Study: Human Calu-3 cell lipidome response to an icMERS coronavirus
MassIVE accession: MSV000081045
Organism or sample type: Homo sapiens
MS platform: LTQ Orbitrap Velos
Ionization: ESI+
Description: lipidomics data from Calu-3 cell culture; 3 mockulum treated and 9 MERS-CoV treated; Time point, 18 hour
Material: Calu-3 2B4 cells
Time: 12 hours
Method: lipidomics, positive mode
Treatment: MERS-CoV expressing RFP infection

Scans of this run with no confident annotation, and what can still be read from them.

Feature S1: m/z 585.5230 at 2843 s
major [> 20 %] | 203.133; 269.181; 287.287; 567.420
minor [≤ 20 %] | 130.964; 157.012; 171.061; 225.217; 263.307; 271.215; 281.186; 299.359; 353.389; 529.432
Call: Tentative composition C39H69O3+. This scan alone may not settle the call. Much of the strong signal is not assigned to this ion.

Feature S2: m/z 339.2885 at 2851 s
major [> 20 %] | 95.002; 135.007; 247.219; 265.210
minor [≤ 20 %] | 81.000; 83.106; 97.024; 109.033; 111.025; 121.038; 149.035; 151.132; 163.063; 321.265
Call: Ion formula C21H39O3+; adduct and structure open. This scan alone may not settle the call. Much of the strong signal is not assigned to this ion.

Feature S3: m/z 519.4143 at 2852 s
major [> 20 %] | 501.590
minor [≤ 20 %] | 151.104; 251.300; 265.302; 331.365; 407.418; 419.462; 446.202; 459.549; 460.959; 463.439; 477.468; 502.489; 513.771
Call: Tentative composition C31H55N2O4+. This scan alone may not settle the call. Much of the strong signal is not assigned to this ion.

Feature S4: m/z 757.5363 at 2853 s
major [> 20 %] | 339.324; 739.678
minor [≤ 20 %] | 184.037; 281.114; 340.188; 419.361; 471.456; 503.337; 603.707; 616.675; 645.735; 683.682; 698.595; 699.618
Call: Tentative composition C42H78O9P+. Likely class: Glycerophospholipids. This scan alone may not settle the call.

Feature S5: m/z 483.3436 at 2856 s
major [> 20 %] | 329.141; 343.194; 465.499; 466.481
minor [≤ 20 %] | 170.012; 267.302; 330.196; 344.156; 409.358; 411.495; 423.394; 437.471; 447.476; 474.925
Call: Ion formula C29H48NaO4+; adduct and structure open. This scan alone may not settle the call.

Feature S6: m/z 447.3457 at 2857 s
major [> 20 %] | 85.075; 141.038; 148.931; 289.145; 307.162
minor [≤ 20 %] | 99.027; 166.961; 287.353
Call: Tentative composition C28H47O4+. This scan alone may not settle the call. Much of the strong signal is not assigned to this ion.

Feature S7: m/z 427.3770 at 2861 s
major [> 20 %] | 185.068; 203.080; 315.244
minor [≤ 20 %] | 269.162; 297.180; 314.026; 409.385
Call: Ion formula C26H51O4+; adduct and structure open. This scan alone may not settle the call. Much of the strong signal is not assigned to this ion.

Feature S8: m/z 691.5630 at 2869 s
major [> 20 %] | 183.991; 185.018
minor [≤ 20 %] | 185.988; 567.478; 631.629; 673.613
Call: Likely inorganic or metal-containing ion. This scan alone may not settle the call.
